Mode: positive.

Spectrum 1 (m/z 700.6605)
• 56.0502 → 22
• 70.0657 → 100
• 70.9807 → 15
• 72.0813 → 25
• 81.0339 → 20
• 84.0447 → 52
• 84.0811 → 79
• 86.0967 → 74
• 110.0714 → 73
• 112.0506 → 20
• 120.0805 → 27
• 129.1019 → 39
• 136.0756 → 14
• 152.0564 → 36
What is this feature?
Low-mass fragments fit 86.0967 C5H12N+, 84.0811 C5H10N+, 84.0447 C4H6NO+, 70.0657 C4H8N+. Possible markers: 86.0967 (leucine or isoleucine immonium), 84.0811 (lysine or pipecolate immonium), 84.0447 (glutamate or glutamine fragment). Ranked ion formulas (unconfirmed): C46H86NO3+ 0.76. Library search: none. Observed at 364 s.

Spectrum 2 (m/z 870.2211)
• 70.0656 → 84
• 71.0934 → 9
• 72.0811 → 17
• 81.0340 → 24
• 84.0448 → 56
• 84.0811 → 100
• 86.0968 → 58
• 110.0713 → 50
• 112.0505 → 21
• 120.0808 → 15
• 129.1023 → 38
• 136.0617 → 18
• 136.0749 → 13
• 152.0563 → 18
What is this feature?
Low-mass fragments fit 110.0713 C5H8N3+, 86.0968 C5H12N+, 84.0811 C5H10N+, 84.0448 C4H6NO+, 70.0656 C4H8N+. Possible markers: 110.0713 (histidine immonium), 86.0968 (leucine or isoleucine immonium), 84.0811 (lysine or pipecolate immonium). Formula: undetermined. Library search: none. Observed at 369 s.

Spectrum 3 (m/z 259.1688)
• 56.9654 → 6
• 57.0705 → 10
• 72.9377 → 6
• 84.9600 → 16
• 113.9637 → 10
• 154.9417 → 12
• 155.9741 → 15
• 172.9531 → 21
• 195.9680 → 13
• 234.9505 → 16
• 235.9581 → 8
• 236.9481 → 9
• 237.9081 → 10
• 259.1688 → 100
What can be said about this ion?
Best ion formula, uncertain: C17H23O2+. Observed at 370 s.

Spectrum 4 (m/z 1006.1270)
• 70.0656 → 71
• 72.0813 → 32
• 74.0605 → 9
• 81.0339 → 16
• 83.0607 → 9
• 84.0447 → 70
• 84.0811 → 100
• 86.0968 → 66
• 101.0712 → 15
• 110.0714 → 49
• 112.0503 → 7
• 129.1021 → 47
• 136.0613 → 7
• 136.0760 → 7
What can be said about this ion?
Low-mass fragments fit 110.0714 C5H8N3+, 86.0968 C5H12N+, 84.0811 C5H10N+, 84.0447 C4H6NO+, 70.0656 C4H8N+. Possible markers: 110.0714 (histidine immonium), 86.0968 (leucine or isoleucine immonium), 84.0811 (lysine or pipecolate immonium). Formula: undetermined. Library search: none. Observed at 370 s.

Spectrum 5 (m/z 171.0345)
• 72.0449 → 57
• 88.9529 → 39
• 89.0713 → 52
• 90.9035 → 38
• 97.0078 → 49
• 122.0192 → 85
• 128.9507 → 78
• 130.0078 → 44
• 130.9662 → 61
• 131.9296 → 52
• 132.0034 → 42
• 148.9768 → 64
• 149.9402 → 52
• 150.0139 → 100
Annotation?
Probably not a sample metabolite as such: iron adduct ion, FeC6H13NO+. (p = 0.97). Observed at 374 s.

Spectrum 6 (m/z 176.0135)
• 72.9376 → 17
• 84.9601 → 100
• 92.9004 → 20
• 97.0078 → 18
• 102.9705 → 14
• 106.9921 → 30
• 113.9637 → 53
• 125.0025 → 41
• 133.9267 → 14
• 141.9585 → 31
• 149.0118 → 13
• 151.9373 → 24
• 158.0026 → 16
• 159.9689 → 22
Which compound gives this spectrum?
Reads as inorganic or metal-containing ion. (p = 0.80). Observed at 378 s.

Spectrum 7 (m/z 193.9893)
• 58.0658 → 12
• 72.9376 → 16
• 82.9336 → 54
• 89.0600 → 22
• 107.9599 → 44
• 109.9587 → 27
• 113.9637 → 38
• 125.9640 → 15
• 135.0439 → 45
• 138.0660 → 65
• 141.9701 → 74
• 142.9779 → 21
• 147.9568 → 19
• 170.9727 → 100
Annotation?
Reads as inorganic or metal-containing ion. (p = 0.80). Observed at 384 s.

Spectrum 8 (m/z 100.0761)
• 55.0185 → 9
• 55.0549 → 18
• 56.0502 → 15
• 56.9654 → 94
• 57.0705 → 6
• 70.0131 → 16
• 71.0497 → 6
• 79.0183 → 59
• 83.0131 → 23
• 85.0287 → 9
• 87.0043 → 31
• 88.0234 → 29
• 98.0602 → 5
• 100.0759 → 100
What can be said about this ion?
Neutral losses: CH3NO to 55.0549. Best ion formula, uncertain: C5H10NO+. This scan alone may not settle the call. Observed at 389 s.

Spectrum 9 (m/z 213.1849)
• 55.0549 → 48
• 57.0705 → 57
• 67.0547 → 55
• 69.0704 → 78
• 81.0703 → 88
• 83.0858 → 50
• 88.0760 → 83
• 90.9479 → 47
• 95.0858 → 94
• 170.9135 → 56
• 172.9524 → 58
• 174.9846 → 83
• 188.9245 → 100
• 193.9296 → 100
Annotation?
Low-mass fragments fit 95.0858 C7H11+, 81.0703 C6H9+, 69.0704 C5H9+, 67.0547 C5H7+, 57.0705 C4H9+. Formula: undetermined. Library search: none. Observed at 399 s.

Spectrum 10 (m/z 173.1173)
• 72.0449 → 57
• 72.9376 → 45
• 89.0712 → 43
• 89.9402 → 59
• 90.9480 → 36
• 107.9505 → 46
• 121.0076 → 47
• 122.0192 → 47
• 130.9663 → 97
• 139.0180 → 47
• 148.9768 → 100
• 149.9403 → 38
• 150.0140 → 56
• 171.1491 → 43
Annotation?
Formula: undetermined. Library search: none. Observed at 403 s.

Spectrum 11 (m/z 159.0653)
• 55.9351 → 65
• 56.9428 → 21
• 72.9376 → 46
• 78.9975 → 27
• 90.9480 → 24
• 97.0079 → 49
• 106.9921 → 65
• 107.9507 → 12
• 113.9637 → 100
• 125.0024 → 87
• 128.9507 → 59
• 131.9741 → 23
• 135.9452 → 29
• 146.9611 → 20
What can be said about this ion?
Best ion formula, uncertain: C7H11O4+. The call may need more than this one scan. Some main peaks are unassigned, so the spectrum may be mixed. Observed at 404 s.

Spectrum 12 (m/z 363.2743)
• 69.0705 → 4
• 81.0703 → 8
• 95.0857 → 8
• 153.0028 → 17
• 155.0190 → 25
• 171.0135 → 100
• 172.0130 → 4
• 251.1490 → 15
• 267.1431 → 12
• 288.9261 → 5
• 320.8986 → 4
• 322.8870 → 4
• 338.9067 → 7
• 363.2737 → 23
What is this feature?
Best ion formula, uncertain: C18H36N4NaO2+. This ion alone may not settle the call. Some main peaks are unassigned, so the spectrum may be mixed. Observed at 410 s.

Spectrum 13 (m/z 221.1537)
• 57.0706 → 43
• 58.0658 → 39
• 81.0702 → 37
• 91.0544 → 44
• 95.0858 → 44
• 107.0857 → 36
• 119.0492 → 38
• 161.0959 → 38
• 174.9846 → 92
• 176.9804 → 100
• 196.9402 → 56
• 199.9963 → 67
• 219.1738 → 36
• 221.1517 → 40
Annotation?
Fragments: 161.0959 C11H13O+, 119.0492 C8H7O+, 95.0858 C7H11+, 91.0544 C7H7+, 81.0702 C6H9+, 57.0706 C4H9+. Best ion formula, uncertain: C14H21O2+. Observed at 410 s.

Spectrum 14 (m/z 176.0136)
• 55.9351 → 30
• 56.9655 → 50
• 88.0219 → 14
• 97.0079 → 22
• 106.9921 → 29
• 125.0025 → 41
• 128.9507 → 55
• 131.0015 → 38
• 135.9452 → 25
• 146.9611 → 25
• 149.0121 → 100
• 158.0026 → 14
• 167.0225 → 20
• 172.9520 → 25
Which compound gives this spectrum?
Neutral losses: H2O to 158.0026. Formula: undetermined. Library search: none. Observed at 412 s.

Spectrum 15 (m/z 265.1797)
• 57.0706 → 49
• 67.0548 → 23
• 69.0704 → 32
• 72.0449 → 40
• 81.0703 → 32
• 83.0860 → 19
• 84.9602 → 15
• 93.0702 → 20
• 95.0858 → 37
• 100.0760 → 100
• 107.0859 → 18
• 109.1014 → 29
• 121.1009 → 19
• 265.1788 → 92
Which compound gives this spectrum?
Best ion formula, uncertain: C16H25O3+. The call may need more than this one scan. (p = 0.73). Observed at 412 s.

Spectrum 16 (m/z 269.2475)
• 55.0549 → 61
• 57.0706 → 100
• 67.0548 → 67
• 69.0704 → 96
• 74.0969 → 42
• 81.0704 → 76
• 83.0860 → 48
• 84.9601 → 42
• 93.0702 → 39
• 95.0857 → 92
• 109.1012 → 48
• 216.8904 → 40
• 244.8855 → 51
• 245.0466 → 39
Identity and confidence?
Assigned ions: 95.0857 C7H11+, 81.0704 C6H9+, 69.0704 C5H9+, 57.0706 C4H9+. Likely formula C17H32O2 ([M+H]+, ion C17H33O2+). (p = 0.75). Observed at 415 s.

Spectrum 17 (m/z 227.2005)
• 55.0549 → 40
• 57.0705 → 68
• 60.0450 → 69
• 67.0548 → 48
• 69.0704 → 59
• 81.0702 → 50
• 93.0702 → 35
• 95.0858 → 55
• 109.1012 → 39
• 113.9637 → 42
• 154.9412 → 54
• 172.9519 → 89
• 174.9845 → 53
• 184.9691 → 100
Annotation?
Fragment formulas: 69.0704 C5H9+, 57.0705 C4H9+. Likely formula C14H26O2 ([M+H]+, ion C14H27O2+). Some main peaks are unassigned, so the spectrum may be mixed. Observed at 419 s.

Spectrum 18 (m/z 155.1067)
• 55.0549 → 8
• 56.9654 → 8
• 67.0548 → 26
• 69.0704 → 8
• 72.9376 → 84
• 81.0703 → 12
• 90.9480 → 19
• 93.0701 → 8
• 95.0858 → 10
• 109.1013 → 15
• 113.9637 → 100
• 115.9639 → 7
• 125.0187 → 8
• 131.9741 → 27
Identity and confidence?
Neutral losses: CH2O2 to 109.1013. Main product ions: 109.1013 C8H13+, 95.0858 C7H11+, 93.0701 C7H9+, 81.0703 C6H9+, 69.0704 C5H9+, 67.0548 C5H7+. Likely formula C9H14O2 ([M+H]+, ion C9H15O2+). Some main peaks are unassigned, so the spectrum may be mixed. Observed at 422 s.

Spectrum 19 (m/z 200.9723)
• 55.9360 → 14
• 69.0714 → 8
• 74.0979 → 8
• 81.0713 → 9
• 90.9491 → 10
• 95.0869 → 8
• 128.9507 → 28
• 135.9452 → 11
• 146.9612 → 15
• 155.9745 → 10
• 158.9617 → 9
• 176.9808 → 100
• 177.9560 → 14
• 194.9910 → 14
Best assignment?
Reads as inorganic or metal-containing ion. (p = 0.80). Observed at 435 s.

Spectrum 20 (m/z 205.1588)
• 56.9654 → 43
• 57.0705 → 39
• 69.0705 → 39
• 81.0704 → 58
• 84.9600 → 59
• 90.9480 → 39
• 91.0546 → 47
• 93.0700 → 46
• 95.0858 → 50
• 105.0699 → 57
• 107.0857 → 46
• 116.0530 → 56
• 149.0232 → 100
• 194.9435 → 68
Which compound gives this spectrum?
Fragment formulas: 107.0857 C8H11+, 105.0699 C8H9+, 95.0858 C7H11+, 93.0700 C7H9+, 91.0546 C7H7+, 81.0704 C6H9+. Likely formula C14H20O ([M+H]+, ion C14H21O+). (p = 0.77). Observed at 438 s.

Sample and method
Instrument: Q Exactive Plus
Preparation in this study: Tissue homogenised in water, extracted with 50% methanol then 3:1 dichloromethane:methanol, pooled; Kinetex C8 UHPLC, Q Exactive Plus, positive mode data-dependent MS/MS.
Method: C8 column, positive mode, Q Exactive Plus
Run type: pooled QC
Title: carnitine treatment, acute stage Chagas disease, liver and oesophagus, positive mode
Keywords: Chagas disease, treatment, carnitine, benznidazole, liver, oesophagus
